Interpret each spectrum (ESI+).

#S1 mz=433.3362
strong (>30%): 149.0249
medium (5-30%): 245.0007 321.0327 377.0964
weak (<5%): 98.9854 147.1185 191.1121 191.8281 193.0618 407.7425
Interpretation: Tentative formulas, best first: C27H45O4+ (score 0.19, explains 42%). Elutes at 3343 s.

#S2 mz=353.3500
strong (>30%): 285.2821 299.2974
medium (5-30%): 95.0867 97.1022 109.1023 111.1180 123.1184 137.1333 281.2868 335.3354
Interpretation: Small ions: 137.1333 C10H17+, 123.1184 C9H15+, 111.1180 C8H15+, 109.1023 C8H13+, 97.1022 C7H13+, 95.0867 C7H11+. Elutes at 3347 s.

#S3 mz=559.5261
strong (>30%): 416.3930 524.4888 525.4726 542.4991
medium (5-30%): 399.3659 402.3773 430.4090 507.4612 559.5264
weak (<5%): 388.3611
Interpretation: Best ion formula, uncertain: C36H67N2O2+. (p = 0.81). Elutes at 3356 s.
Fragment ions: 388.3611 C26H46NO+; 399.3659 C28H47O+; 402.3773 C27H48NO+; 416.3930 C28H50NO+; 430.4090 C29H52NO+; 524.4888 C36H62NO+ loss of H2O + NH3; 542.4991 C36H64NO2+ loss of NH3; 559.5264 C36H67N2O2+ precursor

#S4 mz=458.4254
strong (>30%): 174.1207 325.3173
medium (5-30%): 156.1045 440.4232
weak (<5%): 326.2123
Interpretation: The ion is C27H56NO4+. This scan alone may not settle the call. Elutes at 3358 s.

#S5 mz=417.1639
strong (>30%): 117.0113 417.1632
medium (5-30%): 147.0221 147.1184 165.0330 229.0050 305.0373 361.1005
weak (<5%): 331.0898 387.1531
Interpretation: Tentatively CC(C)(C)c1ccc(OP2OCC3(COP(O)OC3)CO2)c(C(C)(C)C)c1 or a related isomer (C19H30O6P2, [M+H]+). (p = 0.52). Elutes at 3358 s.
Ranked candidates for C19H30O6P2 [M+H]+: CC(C)(C)c1ccc(OP2OCC3(COP(O)OC3)CO2)c(C(C)(C)C)c1: 35%; CC(C)(C)c1cccc(C(C)(C)C)c1OP1OCC2(COP(O)OC2)CO1 (in silico): 3%; something else: 62%
Fragment ions: 147.0221 C5H8O3P+; 147.1184 C11H15+; 229.0050 C5H11O6P2+; 305.0373 C11H15O6P2+; 331.0898 C14H21O5P2+ loss of C5H10O; 361.1005 C15H23O6P2+ loss of C4H8; 387.1531 C18H29O5P2+ loss of CH2O; 417.1632 C19H31O6P2+ precursor

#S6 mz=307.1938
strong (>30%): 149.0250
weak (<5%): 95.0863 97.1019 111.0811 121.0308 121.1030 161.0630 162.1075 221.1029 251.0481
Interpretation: C18H27O4+; most likely C18H26O4 as [M+H]+. No structure assigned. Class: Benzene and substituted derivatives. (p = 0.98). Elutes at 3362 s.
Ranked candidates for C18H26O4 [M+H]+: Dipentyl phthalate, CCCCCOC(=O)c1ccccc1C(=O)OCCCCC: 30%; Diisopentyl phthalate, CC(C)CCOC(=O)c1ccccc1C(=O)OCCC(C)C: 4%; 1-O-butyl 2-O-hexyl benzene-1,2-dicarboxylate, CCCCCCOC(=O)c1ccccc1C(=O)OCCCC: 3%; something else: 63%
Fragment ions: 149.0250 C8H5O3+

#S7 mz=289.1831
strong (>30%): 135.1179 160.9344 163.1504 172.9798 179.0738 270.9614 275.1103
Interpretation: Best ion formula, uncertain: C18H25O3+. Elutes at 3365 s.

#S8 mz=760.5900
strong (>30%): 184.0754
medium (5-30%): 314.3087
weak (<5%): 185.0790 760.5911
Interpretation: C42H83NO8P+; most likely C42H82NO8P as [M+H]+. No structure assigned. Class: Glycerophospholipids. (p = 0.90). Elutes at 3368 s.
Fragment ions: 184.0754 C5H15NO4P+; 314.3087 C19H40NO2+; 760.5911 C42H83NO8P+ precursor

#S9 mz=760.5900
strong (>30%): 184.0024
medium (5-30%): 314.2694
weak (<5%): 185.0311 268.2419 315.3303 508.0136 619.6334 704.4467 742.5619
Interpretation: Best ion formula, uncertain: C42H83NO8P+. Class: Glycerophospholipids. (p = 0.76). Elutes at 3369 s.
Fragment ions: 184.0024 C3H7NO6P+

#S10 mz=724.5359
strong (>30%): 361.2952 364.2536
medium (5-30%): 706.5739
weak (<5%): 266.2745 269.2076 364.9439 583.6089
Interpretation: Best ion formula, uncertain: C41H75NO7P+. This scan alone may not settle the call. (p = 0.87). Elutes at 3382 s.
Fragment ions: 361.2952 C27H37+; 364.2536 C21H34NO4+

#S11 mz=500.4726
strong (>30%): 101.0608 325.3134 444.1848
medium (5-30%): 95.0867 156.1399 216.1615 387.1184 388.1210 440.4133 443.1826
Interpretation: Best ion formula, uncertain: C30H62NO4+. Elutes at 3408 s.

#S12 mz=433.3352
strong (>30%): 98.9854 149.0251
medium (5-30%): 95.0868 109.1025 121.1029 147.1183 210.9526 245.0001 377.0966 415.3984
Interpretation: Best ion formula, uncertain: C27H45O4+. (p = 0.51). Elutes at 3411 s.
Fragment ions: 95.0868 C7H11+; 109.1025 C8H13+; 121.1029 C9H13+; 147.1183 C11H15+; 149.0251 C8H5O3+

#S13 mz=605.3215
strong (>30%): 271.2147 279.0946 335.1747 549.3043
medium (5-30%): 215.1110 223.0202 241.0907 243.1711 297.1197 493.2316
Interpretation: [M+H]+ of C33H50O6P2, probably Bis (2,4-di-tert-butylphenyl) pentaerythritol diphosphite, CC(C)(C)c1ccc(OP2OCC3(CO2)COP(Oc2ccc(C(C)(C)C)cc2C(C)(C)C)OC3)c(C(C)(C)C)c1. Class: Benzene and substituted derivatives. This scan alone may not settle the call. (p = 0.73). Elutes at 3435 s.
Ranked candidates for C33H50O6P2 [M+H]+: Bis (2,4-di-tert-butylphenyl) pentaerythritol diphosphite, CC(C)(C)c1ccc(OP2OCC3(CO2)COP(Oc2ccc(C(C)(C)C)cc2C(C)(C)C)OC3)c(C(C)(C)C)c1: 73%; something else: 27%
Fragment ions: 493.2316 C26H39O5P2+

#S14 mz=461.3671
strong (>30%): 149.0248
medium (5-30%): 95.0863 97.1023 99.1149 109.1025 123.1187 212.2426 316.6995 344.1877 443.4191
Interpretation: Best ion formula, uncertain: C29H49O4+. Class: Benzene and substituted derivatives. This scan alone may not settle the call. (p = 0.80). Elutes at 3436 s.
Ranked candidates for C29H48O4 [M+H]+: 2-henicosoxycarbonylbenzoic acid, CCCCCCCCCCCCCCCCCCCCCOC(=O)c1ccccc1C(=O)O: 8%; 1-O-decyl 2-O-undecyl benzene-1,2-dicarboxylate, CCCCCCCCCCCOC(=O)c1ccccc1C(=O)OCCCCCCCCCC: 5%; something else: 87%
Fragment ions: 95.0863 C7H11+; 97.1023 C7H13+; 109.1025 C8H13+; 123.1187 C9H15+; 149.0248 C8H5O3+

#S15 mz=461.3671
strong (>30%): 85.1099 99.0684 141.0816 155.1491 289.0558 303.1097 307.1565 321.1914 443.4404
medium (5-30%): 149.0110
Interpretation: Best ion formula, uncertain: C29H49O4+. This scan alone may not settle the call. Some main peaks are unassigned, so the spectrum may be mixed. Elutes at 3438 s.

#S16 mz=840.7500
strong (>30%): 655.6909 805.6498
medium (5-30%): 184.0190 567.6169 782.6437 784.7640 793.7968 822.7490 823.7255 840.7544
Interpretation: Best ion formula, uncertain: C54H98NO5+. Elutes at 3453 s.

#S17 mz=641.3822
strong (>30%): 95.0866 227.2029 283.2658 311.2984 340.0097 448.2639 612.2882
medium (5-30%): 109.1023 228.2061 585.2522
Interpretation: Small ions: 109.1023 C8H13+, 95.0866 C7H11+. Elutes at 3470 s.

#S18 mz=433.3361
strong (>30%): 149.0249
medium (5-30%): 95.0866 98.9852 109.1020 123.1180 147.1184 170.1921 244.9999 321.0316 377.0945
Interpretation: Best ion formula, uncertain: C27H45O4+. Class: Benzene and substituted derivatives. This scan alone may not settle the call. (p = 0.73). Elutes at 3474 s.
Fragment ions: 95.0866 C7H11+; 109.1020 C8H13+; 123.1180 C9H15+; 147.1184 C11H15+; 149.0249 C8H5O3+

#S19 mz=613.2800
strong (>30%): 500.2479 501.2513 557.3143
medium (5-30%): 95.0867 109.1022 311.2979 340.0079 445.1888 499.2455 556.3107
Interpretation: Small ions: 109.1022 C8H13+, 95.0867 C7H11+. Elutes at 3481 s.

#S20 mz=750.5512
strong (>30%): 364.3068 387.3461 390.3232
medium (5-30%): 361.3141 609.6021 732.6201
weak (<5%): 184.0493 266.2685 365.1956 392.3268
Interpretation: The ion is C43H77NO7P+. This scan alone may not settle the call. Elutes at 3490 s.

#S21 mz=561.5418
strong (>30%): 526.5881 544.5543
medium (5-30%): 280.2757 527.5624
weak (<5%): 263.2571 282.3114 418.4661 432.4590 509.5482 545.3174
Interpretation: Best ion formula, uncertain: C36H69N2O2+. This scan alone may not settle the call. Some main peaks are unassigned, so the spectrum may be mixed. Elutes at 3494 s.

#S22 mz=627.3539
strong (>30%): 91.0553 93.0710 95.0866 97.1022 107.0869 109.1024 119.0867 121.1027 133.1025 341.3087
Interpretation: Small ions: 133.1025 C10H13+, 121.1027 C9H13+, 119.0867 C9H11+, 109.1024 C8H13+, 107.0869 C8H11+, 97.1022 C7H13+, 95.0866 C7H11+, 93.0710 C7H9+, 91.0553 C7H7+. Commonly read as 91.0553 (benzyl or tropylium), though other structures fit. Elutes at 3502 s.

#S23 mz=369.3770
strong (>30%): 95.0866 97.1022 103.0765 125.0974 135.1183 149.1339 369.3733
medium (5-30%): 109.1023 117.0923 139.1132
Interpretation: Best ion formula, uncertain: C24H49O2+. Class: Fatty Acyls. (p = 0.89). Elutes at 3506 s.
Fragment ions: 95.0866 C7H11+; 97.1022 C7H13+; 103.0765 C5H11O2+; 109.1023 C8H13+; 117.0923 C6H13O2+; 125.0974 C8H13O+; 135.1183 C10H15+; 139.1132 C9H15O+; 149.1339 C11H17+; 369.3733 C24H49O2+ precursor

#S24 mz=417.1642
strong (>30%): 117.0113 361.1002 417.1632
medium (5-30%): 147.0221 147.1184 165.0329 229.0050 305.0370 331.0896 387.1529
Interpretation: Tentatively CC(C)(C)c1ccc(OP2OCC3(COP(O)OC3)CO2)c(C(C)(C)C)c1 or a related isomer (C19H30O6P2, [M+H]+). (p = 0.52). Elutes at 3507 s.
Ranked candidates for C19H30O6P2 [M+H]+: CC(C)(C)c1ccc(OP2OCC3(COP(O)OC3)CO2)c(C(C)(C)C)c1: 35%; CC(C)(C)c1cccc(C(C)(C)C)c1OP1OCC2(COP(O)OC2)CO1 (in silico): 3%; something else: 62%
Fragment ions: 147.0221 C5H8O3P+; 147.1184 C11H15+; 229.0050 C5H11O6P2+; 305.0370 C11H15O6P2+; 331.0896 C14H21O5P2+ loss of C5H10O; 361.1002 C15H23O6P2+ loss of C4H8; 387.1529 C18H29O5P2+ loss of CH2O; 417.1632 C19H31O6P2+ precursor

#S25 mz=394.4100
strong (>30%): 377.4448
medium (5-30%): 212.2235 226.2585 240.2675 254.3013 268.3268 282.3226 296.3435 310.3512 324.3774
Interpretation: Best ion formula, uncertain: C26H52NO+. This scan alone may not settle the call. Some main peaks are unassigned, so the spectrum may be mixed. Elutes at 3509 s.

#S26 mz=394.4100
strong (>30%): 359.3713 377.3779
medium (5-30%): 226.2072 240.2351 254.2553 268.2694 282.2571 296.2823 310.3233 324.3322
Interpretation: Best ion formula, uncertain: C26H52NO+. This scan alone may not settle the call. Elutes at 3510 s.

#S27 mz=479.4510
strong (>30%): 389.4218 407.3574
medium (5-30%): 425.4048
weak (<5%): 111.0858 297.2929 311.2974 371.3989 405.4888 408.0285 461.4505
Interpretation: Best ion formula, uncertain: C31H59O3+. This scan alone may not settle the call. (p = 0.75). Elutes at 3514 s.
Fragment ions: 407.3574 C26H47O3+ loss of C5H12; 425.4048 C27H53O3+ loss of C4H6

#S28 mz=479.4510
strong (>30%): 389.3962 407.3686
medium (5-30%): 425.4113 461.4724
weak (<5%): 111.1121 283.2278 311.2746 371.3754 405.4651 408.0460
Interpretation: Best ion formula, uncertain: C31H59O3+. This scan alone may not settle the call. Some main peaks are unassigned, so the spectrum may be mixed. Elutes at 3515 s.

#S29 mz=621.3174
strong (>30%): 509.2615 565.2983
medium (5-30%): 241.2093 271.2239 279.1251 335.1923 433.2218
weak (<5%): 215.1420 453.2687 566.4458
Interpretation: The ion is C33H51O7P2+. This scan alone may not settle the call. Some main peaks are unassigned, so the spectrum may be mixed. Elutes at 3517 s.

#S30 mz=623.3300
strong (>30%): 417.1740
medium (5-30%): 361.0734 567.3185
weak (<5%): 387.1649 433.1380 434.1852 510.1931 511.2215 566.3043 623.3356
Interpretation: Best ion formula, uncertain: C33H53O7P2+. This ion alone may not settle the call. Elutes at 3521 s.

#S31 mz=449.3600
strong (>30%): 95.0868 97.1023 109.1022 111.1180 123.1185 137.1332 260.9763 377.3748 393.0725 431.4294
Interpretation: Small ions: 123.1185 C9H15+, 111.1180 C8H15+, 109.1022 C8H13+, 97.1023 C7H13+, 95.0868 C7H11+. Elutes at 3525 s.

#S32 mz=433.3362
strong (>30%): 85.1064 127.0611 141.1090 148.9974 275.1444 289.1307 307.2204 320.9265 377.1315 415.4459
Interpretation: Best ion formula, uncertain: C27H45O4+. This scan alone may not settle the call. Some main peaks are unassigned, so the spectrum may be mixed. Elutes at 3537 s.

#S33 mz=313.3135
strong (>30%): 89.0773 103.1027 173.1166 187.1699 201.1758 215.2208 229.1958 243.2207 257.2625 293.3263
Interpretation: The ion is C20H41O2+. This scan alone may not settle the call. Some main peaks are unassigned, so the spectrum may be mixed. Elutes at 3539 s.

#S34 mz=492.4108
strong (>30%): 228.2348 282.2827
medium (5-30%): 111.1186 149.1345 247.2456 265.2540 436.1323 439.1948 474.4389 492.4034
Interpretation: Small ions: 149.1345 C11H17+, 111.1186 C8H15+. Tentative formulas, best first: C30H54NO4+ (score 0.41, explains 65%). Elutes at 3554 s.

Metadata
Source: Mus musculus
Instrument: LTQ Orbitrap Velos
Preparation in this study: Lipid extraction from about 2x10^5 dendritic cells; LC-MS in positive ion mode on an LTQ Orbitrap Velos.
Treatment: mock inoculum
Material: dendritic cells
Time: 4 h
Method: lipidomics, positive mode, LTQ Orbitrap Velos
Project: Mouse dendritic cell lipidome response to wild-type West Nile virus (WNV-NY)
Keywords: omics, proteomics, West Nile virus
Repository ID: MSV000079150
